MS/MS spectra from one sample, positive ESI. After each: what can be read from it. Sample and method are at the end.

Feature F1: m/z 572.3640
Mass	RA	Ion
89.063	76
133.086	96	C6H13O3+
169.083	65
177.107	69
180.102	357	C10H14NO2+
199.118	104
229.143	999	C12H21O4+
230.149	119
273.167	110	C14H25O5+
317.194	110
345.177	71
361.222	101
493.300	84	C24H45O10+ (loss of C2H9NO2)
537.325	297	C26H49O11+ (loss of H2O + NH3)
555.341	212
556.335	104
569.383	77
572.364	742	precursor
ID: Ion formula probably C26H54NO12+. This scan alone may not settle the call. Estimated probability 0.76. RT = 4.1 min

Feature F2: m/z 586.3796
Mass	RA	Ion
87.042	49
89.059	62	C4H9O2+
133.085	73	C6H13O3+
177.111	61	C8H17O4+
180.102	51
199.132	999	C11H19O3+
200.135	139
229.143	73	C12H21O4+
299.138	186
346.189	36
376.162	31
406.216	50
464.223	93
465.225	43
466.236	206
551.340	143	C27H51O11+ (loss of H2O + NH3)
552.354	40
586.379	575	precursor
ID: Likely formula C27H52O12 ([M+NH4]+, ion C27H56NO12+). This scan alone may not settle the call. Estimated probability 0.75. RT = 4.1 min

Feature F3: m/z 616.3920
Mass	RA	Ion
89.059	35
133.089	22
180.101	999	C10H14NO2+
181.106	110
229.143	250	C12H21O4+
230.145	21
273.167	68	C14H25O5+
305.185	334
306.190	88
581.362	32
599.370	49
600.359	28
613.360	169
614.359	104
616.391	220	precursor
ID: Ion formula probably C28H58NO13+. This scan alone may not settle the call. Estimated probability 0.85. RT = 4.1 min

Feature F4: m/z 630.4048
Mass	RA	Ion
89.059	151	C4H9O2+
109.099	41
126.091	44
133.085	67	C6H13O3+
177.109	54
180.100	108	C10H14NO2+
199.133	999	C11H19O3+
200.136	162
229.141	92
230.153	42	C15H20NO+
293.186	40
329.147	45
331.208	38
332.215	38
466.235	53
595.372	178
627.348	54
630.406	758	precursor
ID: Likely formula C29H56O13 ([M+NH4]+, ion C29H60NO13+). This scan alone may not settle the call. Estimated probability 0.78. RT = 4.1 min

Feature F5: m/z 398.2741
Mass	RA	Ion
89.058	58
143.106	999	C8H15O2+
145.113	153
168.103	95
180.105	59
196.094	79
204.105	65
253.162	65
273.144	59
291.157	62
308.082	92
309.184	80
331.215	64
335.156	76
361.207	76
379.276	74
381.246	304	C18H37O8+ (loss of NH3)
396.324	79
ID: Ion formula probably C18H40NO8+. Estimated probability 0.57. RT = 4.2 min

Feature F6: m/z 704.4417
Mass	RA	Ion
89.059	116	C4H9O2+
133.085	85	C6H13O3+
175.101	49
177.049	51
229.143	999	C12H21O4+
230.140	95
249.170	53	C12H25O5+
264.121	107	C14H18NO4+
273.168	135	C14H25O5+
317.194	73	C16H29O6+
349.189	52
520.753	49
541.814	49
669.408	60
687.422	148
688.422	83
701.331	80
704.438	825	precursor
ID: Likely formula C32H62O15 ([M+NH4]+, ion C32H66NO15+). This scan alone may not settle the call. Estimated probability 0.87. RT = 4.2 min.
Chance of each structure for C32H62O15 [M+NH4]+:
- O=C(O)CCCCCCCCC(=O)OCCOCCOCCOCCOCCOCCOCCOCCOCCOCCOCCO (in silico) 0.10
- O=C(CCCCCCCCC(=O)OCCOCCOCCOCCOCCOCCO)OCCOCCOCCOCCOCCO (in silico) 0.03
- other 0.87

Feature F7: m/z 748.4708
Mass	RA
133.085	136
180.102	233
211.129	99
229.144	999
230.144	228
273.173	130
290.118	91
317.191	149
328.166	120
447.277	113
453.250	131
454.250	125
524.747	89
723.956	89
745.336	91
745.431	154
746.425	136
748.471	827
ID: Ion formula probably C34H70NO16+. This scan alone may not settle the call. RT = 4.2 min

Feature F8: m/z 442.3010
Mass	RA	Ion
89.059	25
126.092	46
133.084	34
143.106	999	C8H15O2+ from *CCOC(=O)CCCCC
144.110	89
149.136	27
177.111	44	C8H17O4+ from *CCOCCOCCOCCO
275.185	21
425.275	310	C20H41O9+ (loss of NH3)
426.280	65
427.281	35
440.244	21
440.275	22
440.303	30
442.299	203	precursor
ID: Likely CCCCCC(=O)OCCOCCOCCOCCOCCOCCOCCO (C20H40O9, [M+NH4]+). Class: Fatty Acyls. Estimated probability 0.73. RT = 4.2 min.
Chance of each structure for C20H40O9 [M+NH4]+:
- CCCCCC(=O)OCCOCCOCCOCCOCCOCCOCCO 0.73
- other 0.27

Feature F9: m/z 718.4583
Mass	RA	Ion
89.061	106
126.094	37
133.086	150	C6H13O3+
173.112	40
177.111	62	C8H17O4+
180.100	39
199.132	999	C11H19O3+
200.136	70
287.190	33
293.183	45
427.180	42
593.213	36
683.411	73
715.288	39
715.323	48
715.463	45
716.450	55
718.458	818	precursor
ID: Ion formula probably C33H68NO15+. This scan alone may not settle the call. Estimated probability 0.81. RT = 4.2 min

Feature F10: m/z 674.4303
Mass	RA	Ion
89.058	119
133.087	75
169.100	51	C13H13+
177.113	86
180.103	62
192.101	63	C11H14NO2+
199.133	999	C11H19O3+
200.137	159
201.139	86
257.128	75
293.182	71
334.210	74
639.385	78
640.398	73
671.340	57
672.221	50
672.403	72
674.432	801	precursor
ID: Likely formula C31H60O14 ([M+NH4]+, ion C31H64NO14+). This scan alone may not settle the call. Estimated probability 0.70. RT = 4.2 min

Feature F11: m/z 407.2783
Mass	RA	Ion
131.085	95	C10H11+
145.100	119	C11H13+
147.123	128
157.098	131
168.105	87
199.134	90
201.162	154	C15H21+
211.147	110	C16H19+
259.169	93	C17H23O2+
282.135	122
293.182	105
335.231	102
353.248	609	C24H33O2+ (loss of 3 H2O)
354.253	139
371.256	609	C24H35O3+ (loss of 2 H2O)
389.270	999
390.277	186	C24H38O4+•
407.275	241	precursor
ID: The ion is C24H39O5+. Estimated probability 1.00. RT = 4.2 min

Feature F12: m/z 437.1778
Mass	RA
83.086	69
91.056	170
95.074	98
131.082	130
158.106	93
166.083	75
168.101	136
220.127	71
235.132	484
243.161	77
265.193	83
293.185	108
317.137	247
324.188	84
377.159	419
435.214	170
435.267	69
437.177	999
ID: The ion is C20H30NaO9+. This scan alone may not settle the call. RT = 4.3 min

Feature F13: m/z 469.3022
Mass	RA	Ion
87.044	47	C4H7O2+
123.078	63
126.088	65
133.088	50
143.106	999	C8H15O2+
175.079	47
177.112	56	C8H17O4+
180.099	176
185.133	70
194.116	60
195.119	49
275.127	41
299.098	43
303.173	43
321.221	53
395.264	45	C19H39O8+ (loss of C3H6O2)
434.299	58
467.233	43
ID: The ion is C22H45O10+. This scan alone may not settle the call. Estimated probability 0.91. RT = 4.3 min

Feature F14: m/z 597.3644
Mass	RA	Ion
166.086	111	C9H12NO2+
168.102	79	C9H14NO2+
180.101	999	C10H14NO2+
181.103	179
245.166	66
287.176	103
301.151	71
303.169	122	C17H23N2O3+
304.178	69	C20H22N3+
305.188	377	C22H25O+
306.188	158
345.180	262	C19H25N2O4+
430.270	957
431.273	267
470.264	297	C26H36N3O5+
471.269	68
595.349	502
597.357	87
ID: [M+H]+ of C33H48N4O6; best candidate, uncertain: Stercobilinogen, CCC1C(=O)NC(Cc2[nH]c(Cc3[nH]c(CC4NC(=O)C(C)C4CC)c(C)c3CCC(=O)O)c(CCC(=O)O)c2C)C1C. Estimated probability 0.70. RT = 4.3 min.
Chance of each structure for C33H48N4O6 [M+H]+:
- Stercobilinogen, CCC1C(=O)NC(Cc2[nH]c(Cc3[nH]c(CC4NC(=O)C(C)C4CC)c(C)c3CCC(=O)O)c(CCC(=O)O)c2C)C1C 0.70
- other 0.30

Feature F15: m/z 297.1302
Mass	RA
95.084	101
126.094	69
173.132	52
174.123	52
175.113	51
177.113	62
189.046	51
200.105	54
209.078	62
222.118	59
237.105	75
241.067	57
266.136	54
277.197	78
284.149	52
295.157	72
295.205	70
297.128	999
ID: The ion is C13H22NaO6+. This scan alone may not settle the call. RT = 4.3 min

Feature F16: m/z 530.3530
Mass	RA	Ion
89.059	64	C4H9O2+ from *CCOCCO
133.085	66	C6H13O3+ from *CCOCCOCCO
143.105	999	C8H15O2+ from *CCOC(=O)CCCCC
144.109	67
177.111	39
187.136	20
221.136	21
275.187	24
513.325	297	C24H49O11+ (loss of NH3)
514.328	101
530.352	619	precursor
ID: Likely CCCCCC(=O)OCCOCCOCCOCCOCCOCCOCCOCCOCCO (C24H48O11, [M+NH4]+). Class: Fatty Acyls. Estimated probability 0.72. RT = 4.3 min.
Chance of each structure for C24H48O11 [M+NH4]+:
- CCCCCC(=O)OCCOCCOCCOCCOCCOCCOCCOCCOCCO 0.72
- other 0.28

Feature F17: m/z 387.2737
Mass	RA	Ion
99.079	54
119.085	56	C9H11+
145.103	47
147.116	94	C11H15+
168.102	49
169.169	44
171.100	55	C9H15O3+
171.121	50
249.143	44
277.215	318	C18H29O2+
278.219	67
295.224	999	C18H31O3+ (loss of C3H8O3)
296.231	101
313.231	57
325.173	50
369.265	59
371.257	86
387.269	90	precursor
ID: Tentatively the lipid MG 18:2;O2 (C21H38O6, [M+H]+). Estimated probability 0.58. RT = 4.3 min

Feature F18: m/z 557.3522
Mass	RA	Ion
89.059	152	C4H9O2+
126.090	87
133.086	139	C6H13O3+
143.079	55
143.106	999	C8H15O2+
144.108	112
177.111	68	C8H17O4+
180.101	66
213.149	67
243.156	50
275.178	57	C21H23+
293.188	77	C21H25O+
303.171	81
521.346	59
539.313	67
555.276	68
555.328	95
557.352	164	precursor
ID: Ion formula probably C26H53O12+. Estimated probability 0.88. RT = 4.3 min

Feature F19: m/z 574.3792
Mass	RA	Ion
89.059	73	C4H9O2+
133.085	109	C6H13O3+
143.106	999	C8H15O2+
144.109	63
177.113	27
180.104	41
303.161	22
557.353	211	C26H53O12+ (loss of NH3)
558.351	55
571.319	21
574.378	562	precursor
ID: [M+NH4]+ of C26H52O12; best candidate, uncertain: CCCCCC(=O)OCCOCCOCCOCCOCCOCCOCCOCCOCCOCCO. Class: Fatty Acyls. Estimated probability 0.69. RT = 4.3 min.
Chance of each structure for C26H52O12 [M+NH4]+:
- CCCCCC(=O)OCCOCCOCCOCCOCCOCCOCCOCCOCCOCCO 0.69
- CCC(C)(C)C(=O)OCCOCCOCCOCCOCCOCCOCCOCCOCCOCCO 0.04
- other 0.27

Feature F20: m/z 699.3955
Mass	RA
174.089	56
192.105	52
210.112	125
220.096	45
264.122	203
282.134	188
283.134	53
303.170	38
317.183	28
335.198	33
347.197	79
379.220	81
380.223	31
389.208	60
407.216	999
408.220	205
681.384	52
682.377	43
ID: Ranked ion formulas (unconfirmed): C37H55N4O9+ (score 0.13, explains 93%). RT = 4.3 min

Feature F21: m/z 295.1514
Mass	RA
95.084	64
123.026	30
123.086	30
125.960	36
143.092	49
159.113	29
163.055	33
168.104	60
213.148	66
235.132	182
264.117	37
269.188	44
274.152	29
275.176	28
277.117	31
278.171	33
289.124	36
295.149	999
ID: Ion formula probably C14H24NaO5+. RT = 4.3 min

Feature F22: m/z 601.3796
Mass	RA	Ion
89.058	129
126.091	68
133.086	89	C6H13O3+
143.106	999	C8H15O2+
144.110	108
159.116	44	C12H15+
177.107	59
187.129	43
213.147	66	C12H21O3+
221.133	79	C17H17+
275.183	50	C14H27O5+
303.171	128	C22H23O+
406.091	42
499.266	43
550.293	43
565.373	52
599.321	51
601.378	123	precursor
ID: Ion formula probably C28H57O13+. Estimated probability 0.85. RT = 4.4 min

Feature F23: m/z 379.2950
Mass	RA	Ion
123.116	32	C9H15+
151.077	21
157.101	22
161.093	24
163.075	20
175.073	34
175.113	18
189.091	17
203.108	28
245.190	47	C17H25O+
255.175	24
273.184	51
290.214	33
344.258	169	C22H34NO2+ (loss of H2O + NH3)
361.284	706	C22H37N2O2+ (loss of H2O)
362.285	193
363.295	35
379.296	999	precursor
ID: Ion formula probably C22H39N2O3+. This scan alone may not settle the call. Estimated probability 0.84. RT = 4.4 min

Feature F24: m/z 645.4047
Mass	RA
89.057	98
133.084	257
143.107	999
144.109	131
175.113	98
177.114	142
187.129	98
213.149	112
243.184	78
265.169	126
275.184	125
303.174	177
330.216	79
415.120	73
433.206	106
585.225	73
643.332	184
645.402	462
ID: The ion is C30H61O14+. RT = 4.4 min

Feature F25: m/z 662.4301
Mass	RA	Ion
89.058	120	C4H9O2+
133.084	166
143.106	999	C8H15O2+
144.108	117
175.095	29
177.109	35
180.098	62
218.080	39
236.120	50
275.190	50
363.145	36
538.318	32
645.392	90
646.400	52	C29H60NO14+ (loss of CH4)
646.456	28
647.410	33
660.382	45
662.432	910	precursor
ID: Ion formula probably C30H64NO14+. Estimated probability 0.60. RT = 4.4 min

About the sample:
Source: Homo sapiens
Acquired on: maXis
Preparation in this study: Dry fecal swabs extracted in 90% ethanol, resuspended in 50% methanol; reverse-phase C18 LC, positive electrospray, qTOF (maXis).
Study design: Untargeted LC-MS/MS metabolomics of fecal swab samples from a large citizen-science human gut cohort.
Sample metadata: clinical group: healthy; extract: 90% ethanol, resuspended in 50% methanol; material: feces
Data set: AmericanGut3K dataset
Tags: Fecal
